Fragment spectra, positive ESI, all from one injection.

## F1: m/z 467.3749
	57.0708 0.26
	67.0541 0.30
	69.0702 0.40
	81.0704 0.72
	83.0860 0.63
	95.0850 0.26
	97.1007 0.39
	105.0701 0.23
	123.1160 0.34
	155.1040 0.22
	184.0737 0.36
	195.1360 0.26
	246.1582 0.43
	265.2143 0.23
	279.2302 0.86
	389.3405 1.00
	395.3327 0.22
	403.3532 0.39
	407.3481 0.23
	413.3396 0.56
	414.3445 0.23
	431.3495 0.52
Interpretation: Low-mass fragments fit 123.1160 C9H15+, 105.0701 C8H9+, 97.1007 C7H13+, 95.0850 C7H11+, 83.0860 C6H11+, 69.0702 C5H9+, 67.0541 C5H7+.

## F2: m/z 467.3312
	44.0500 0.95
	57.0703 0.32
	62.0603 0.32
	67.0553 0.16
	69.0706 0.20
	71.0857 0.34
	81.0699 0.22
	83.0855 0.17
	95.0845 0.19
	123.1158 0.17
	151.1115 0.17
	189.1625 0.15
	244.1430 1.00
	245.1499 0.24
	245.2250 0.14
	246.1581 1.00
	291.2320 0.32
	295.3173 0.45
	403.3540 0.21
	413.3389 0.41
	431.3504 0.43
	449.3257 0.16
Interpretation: Low-mass fragments fit 151.1115 C10H15O+, 83.0855 C6H11+, 81.0699 C6H9+, 71.0857 C5H11+, 62.0603 C2H8NO+, 57.0703 C4H9+, 44.0500 C2H6N+.

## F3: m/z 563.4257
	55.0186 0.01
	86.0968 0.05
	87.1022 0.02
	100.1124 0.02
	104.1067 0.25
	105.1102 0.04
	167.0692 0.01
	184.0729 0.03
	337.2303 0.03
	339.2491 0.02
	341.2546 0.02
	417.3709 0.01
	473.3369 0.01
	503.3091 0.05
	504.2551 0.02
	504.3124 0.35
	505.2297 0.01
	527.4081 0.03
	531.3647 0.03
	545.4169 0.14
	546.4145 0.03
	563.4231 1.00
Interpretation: Low-mass fragments fit 104.1067 C5H14NO+, 86.0968 C5H12N+.

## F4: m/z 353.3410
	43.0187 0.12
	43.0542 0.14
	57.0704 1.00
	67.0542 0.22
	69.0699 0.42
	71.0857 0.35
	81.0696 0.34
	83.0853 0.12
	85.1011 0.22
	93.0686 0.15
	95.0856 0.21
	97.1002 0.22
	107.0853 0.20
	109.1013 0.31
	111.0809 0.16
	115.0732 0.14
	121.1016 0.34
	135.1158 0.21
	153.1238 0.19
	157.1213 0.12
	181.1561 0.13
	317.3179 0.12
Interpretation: Probably FA 23:1, C23H44O2, as [M+H]+. (p = 0.79).
Assigned peaks: 43.0187 = C2H3O+; 43.0542 = C3H7+; 57.0704 = C4H9+; 67.0542 = C5H7+; 69.0699 = C5H9+; 71.0857 = C5H11+; 81.0696 = C6H9+; 83.0853 = C6H11+; 85.1011 = C6H13+; 95.0856 = C7H11+; 97.1002 = C7H13+; 107.0853 = C8H11+; 109.1013 = C8H13+; 111.0809 = C7H11O+; 121.1016 = C9H13+; 135.1158 = C10H15+; 157.1213 = C9H17O2+ (C14H28 lost)

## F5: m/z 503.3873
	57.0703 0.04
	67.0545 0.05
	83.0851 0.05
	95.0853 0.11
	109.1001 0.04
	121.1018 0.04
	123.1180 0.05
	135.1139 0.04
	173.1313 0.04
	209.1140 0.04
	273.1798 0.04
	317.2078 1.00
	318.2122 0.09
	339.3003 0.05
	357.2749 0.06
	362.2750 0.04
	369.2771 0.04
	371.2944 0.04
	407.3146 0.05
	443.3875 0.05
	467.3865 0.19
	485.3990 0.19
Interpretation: Low-mass fragments fit 95.0853 C7H11+, 67.0545 C5H7+.

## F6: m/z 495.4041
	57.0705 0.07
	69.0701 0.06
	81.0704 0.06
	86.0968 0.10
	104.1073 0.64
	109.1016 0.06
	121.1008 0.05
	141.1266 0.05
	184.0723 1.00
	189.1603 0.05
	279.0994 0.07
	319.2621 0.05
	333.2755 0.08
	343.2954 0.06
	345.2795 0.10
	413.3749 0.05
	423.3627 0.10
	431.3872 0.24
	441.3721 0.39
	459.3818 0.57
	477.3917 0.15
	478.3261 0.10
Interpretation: Neutral losses: 2 H2O to 459.3818, 3 H2O to 441.3721, CH2O2 + H2O to 431.3872. Low-mass fragments fit 104.1073 C5H14NO+, 86.0968 C5H12N+, 69.0701 C5H9+.

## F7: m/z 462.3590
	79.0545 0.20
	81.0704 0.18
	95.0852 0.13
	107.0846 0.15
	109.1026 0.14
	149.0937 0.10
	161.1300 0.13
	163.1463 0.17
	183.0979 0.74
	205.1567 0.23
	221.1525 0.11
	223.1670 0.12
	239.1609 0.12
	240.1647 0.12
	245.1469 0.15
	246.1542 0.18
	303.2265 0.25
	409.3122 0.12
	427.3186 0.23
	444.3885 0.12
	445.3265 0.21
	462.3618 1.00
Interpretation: Low-mass fragments fit 95.0852 C7H11+, 79.0545 C6H7+.

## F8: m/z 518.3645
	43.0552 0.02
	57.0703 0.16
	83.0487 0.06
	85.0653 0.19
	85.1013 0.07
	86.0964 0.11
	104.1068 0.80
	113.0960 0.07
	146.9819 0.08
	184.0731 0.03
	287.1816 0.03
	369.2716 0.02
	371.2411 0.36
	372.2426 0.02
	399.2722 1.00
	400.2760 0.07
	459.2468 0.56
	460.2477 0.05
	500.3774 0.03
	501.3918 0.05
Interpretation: Low-mass fragments fit 113.0960 C7H13O+, 104.1068 C5H14NO+, 86.0964 C5H12N+, 85.1013 C6H13+, 83.0487 C5H7O+, 57.0703 C4H9+.

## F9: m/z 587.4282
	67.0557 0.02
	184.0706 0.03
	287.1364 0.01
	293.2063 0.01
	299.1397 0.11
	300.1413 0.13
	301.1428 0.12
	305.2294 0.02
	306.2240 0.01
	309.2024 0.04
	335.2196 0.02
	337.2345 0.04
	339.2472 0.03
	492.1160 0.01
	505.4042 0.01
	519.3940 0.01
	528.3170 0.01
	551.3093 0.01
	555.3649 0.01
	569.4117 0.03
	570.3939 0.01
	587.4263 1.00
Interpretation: Unknown.

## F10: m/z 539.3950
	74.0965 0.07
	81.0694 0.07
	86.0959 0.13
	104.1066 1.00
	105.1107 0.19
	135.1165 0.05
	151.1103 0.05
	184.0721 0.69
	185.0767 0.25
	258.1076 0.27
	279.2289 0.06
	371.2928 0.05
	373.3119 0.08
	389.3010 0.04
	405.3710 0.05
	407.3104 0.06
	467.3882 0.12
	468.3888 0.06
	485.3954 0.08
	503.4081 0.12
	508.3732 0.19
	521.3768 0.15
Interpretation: Low-mass fragments fit 135.1165 C10H15+, 104.1066 C5H14NO+, 86.0959 C5H12N+, 81.0694 C6H9+, 74.0965 C4H12N+.

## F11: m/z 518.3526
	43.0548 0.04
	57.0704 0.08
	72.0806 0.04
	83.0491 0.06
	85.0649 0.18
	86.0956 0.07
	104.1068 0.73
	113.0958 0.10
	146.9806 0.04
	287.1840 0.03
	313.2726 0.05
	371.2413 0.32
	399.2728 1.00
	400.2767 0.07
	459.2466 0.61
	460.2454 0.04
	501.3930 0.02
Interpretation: Best ion formula, uncertain: C23H52NO11+. The call may need more than this one scan. (p = 0.54).
Assigned peaks: 57.0704 = C4H9+; 83.0491 = C5H7O+; 85.0649 = C5H9O+; 113.0958 = C7H13O+; 371.2413 = C20H35O6+ (C3H17NO5 lost); 399.2728 = C22H39O6+ (CH13NO5 lost)

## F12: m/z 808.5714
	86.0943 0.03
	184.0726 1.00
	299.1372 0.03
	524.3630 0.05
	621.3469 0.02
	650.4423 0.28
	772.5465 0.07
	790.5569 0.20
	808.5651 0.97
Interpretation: C42H83NO11P+; most likely C42H82NO11P as [M+H]+. No structure assigned. Likely class: Glycerophospholipids. (p = 0.74).
Ranked candidates for C42H82NO11P [M+H]+: 44% CCCCCCCCCCCCCCCC(=O)OCC(COP(=O)([O-])OCC[N+](C)(C)C)OC(=O)CCCCCCCC1OOC(CCCCCCCC)O1; 56% not listed
Assigned peaks: 184.0726 = C5H15NO4P+; 772.5465 = C42H79NO9P+ (2 H2O lost); 790.5569 = C42H81NO10P+ (H2O lost); 808.5651 = C42H83NO11P+ (precursor)

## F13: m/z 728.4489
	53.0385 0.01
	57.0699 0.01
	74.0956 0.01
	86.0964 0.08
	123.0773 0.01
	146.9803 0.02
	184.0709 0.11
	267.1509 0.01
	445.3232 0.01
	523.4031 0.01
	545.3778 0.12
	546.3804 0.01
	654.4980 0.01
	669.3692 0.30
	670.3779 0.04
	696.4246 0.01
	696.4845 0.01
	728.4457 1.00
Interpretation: Best ion formula, uncertain: C36H68NNaO10P+. Likely class: Glycerophospholipids. (p = 0.79).
Assigned peaks: 86.0964 = C5H12N+; 670.3779 = C33H60NaO10P+•; 728.4457 = C36H68NNaO10P+ (precursor)

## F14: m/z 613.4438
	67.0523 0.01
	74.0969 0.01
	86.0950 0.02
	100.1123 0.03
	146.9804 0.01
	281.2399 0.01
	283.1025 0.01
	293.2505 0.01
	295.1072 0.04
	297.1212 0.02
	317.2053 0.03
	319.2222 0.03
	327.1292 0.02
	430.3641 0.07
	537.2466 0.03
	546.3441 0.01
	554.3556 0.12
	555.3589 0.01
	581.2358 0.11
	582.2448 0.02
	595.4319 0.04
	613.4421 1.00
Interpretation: Neutral losses: H2O to 595.4319. Low-mass fragments fit 100.1123 C6H14N+, 74.0969 C4H12N+.

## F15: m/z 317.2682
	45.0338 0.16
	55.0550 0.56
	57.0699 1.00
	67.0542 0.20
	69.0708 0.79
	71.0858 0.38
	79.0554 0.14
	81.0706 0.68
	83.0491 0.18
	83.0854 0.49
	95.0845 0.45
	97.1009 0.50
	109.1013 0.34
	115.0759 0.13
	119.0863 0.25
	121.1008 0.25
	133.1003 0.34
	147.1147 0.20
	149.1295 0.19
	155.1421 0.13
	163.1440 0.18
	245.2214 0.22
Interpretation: Likely 9,10-Dihydroxystearic acid, CCCCCCCCC(O)C(O)CCCCCCCC(=O)O or a close isomer (C18H36O4, [M+H]+). Likely class: Fatty Acyls. (p = 0.79).
Assigned peaks: 45.0338 = C2H5O+; 55.0550 = C4H7+; 57.0699 = C4H9+; 67.0542 = C5H7+; 71.0858 = C5H11+; 81.0706 = C6H9+; 83.0491 = C5H7O+; 83.0854 = C6H11+; 95.0845 = C7H11+; 97.1009 = C7H13+; 109.1013 = C8H13+; 115.0759 = C6H11O2+; 121.1008 = C9H13+ (C9H24O4 lost); 133.1003 = C10H13+ (C8H24O4 lost); 155.1421 = C10H19O+ (C8H18O3 lost)

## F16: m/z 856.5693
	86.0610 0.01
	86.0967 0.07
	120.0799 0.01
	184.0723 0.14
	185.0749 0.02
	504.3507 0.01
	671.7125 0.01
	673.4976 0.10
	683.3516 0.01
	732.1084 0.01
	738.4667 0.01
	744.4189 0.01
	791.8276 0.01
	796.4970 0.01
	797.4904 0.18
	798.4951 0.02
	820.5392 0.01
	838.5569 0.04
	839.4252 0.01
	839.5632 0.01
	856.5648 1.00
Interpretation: Neutral losses: H2O to 838.5569. Low-mass fragments fit 86.0967 C5H12N+.

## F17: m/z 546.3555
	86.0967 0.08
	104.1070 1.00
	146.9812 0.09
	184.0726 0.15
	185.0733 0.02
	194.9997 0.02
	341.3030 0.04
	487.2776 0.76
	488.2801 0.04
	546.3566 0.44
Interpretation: Low-mass fragments fit 104.1070 C5H14NO+, 86.0967 C5H12N+.

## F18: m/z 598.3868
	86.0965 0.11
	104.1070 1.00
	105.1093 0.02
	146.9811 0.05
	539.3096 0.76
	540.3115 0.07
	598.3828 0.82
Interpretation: Probably PC O-22:2, C30H58NO7P, as [M+Na]+. (p = 0.86).
Assigned peaks: 86.0965 = C5H12N+; 104.1070 = C5H14NO+; 146.9811 = C2H5NaO4P+; 539.3096 = C27H49NaO7P+ (C3H9N lost); 598.3828 = C30H58NNaO7P+ (precursor)

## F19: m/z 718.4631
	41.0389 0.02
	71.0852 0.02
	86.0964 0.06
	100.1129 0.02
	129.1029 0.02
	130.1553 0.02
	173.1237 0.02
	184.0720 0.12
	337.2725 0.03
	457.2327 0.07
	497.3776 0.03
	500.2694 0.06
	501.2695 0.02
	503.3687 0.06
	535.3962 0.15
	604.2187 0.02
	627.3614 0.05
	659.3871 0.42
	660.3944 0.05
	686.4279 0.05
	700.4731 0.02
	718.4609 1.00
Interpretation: Low-mass fragments fit 86.0964 C5H12N+, 41.0389 C3H5+.

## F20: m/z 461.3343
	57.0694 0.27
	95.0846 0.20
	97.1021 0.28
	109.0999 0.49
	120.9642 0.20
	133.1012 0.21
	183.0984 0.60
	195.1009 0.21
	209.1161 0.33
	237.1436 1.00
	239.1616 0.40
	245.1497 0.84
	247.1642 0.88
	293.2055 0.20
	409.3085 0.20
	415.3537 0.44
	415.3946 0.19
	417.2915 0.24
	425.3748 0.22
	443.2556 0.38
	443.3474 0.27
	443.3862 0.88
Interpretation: Low-mass fragments fit 133.1012 C10H13+, 57.0694 C4H9+.

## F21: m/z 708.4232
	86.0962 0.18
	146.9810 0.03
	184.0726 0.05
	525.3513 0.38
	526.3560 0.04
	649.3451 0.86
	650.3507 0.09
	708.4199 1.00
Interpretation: Best ion formula, uncertain: C36H64NNaO9P+. (p = 0.65).
Ranked candidates for C36H64NO9P [M+Na]+: 13% CCCCCCCCCCCCCCCC(=O)OCC(COP(=O)([O-])OCC[N+](C)(C)C)OC(=O)CCCCCOc1ccccc1 (in silico); 87% not listed
Assigned peaks: 86.0962 = C5H12N+; 649.3451 = C33H55NaO9P+ (C3H9N lost); 708.4199 = C36H64NNaO9P+ (precursor)

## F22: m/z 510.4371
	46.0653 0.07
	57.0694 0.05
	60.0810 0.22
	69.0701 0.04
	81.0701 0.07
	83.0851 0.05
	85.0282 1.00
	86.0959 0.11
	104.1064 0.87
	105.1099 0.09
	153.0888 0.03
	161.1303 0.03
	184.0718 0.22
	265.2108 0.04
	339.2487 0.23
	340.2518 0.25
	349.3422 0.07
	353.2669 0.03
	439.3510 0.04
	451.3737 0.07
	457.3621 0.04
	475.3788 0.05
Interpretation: Low-mass fragments fit 104.1064 C5H14NO+, 86.0959 C5H12N+, 85.0282 C4H5O2+, 81.0701 C6H9+, 60.0810 C3H10N+, 46.0653 C2H8N+.

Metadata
Sample origin: Homo sapiens
Acquired on: 6545 Q-TOF LC/MS
Study: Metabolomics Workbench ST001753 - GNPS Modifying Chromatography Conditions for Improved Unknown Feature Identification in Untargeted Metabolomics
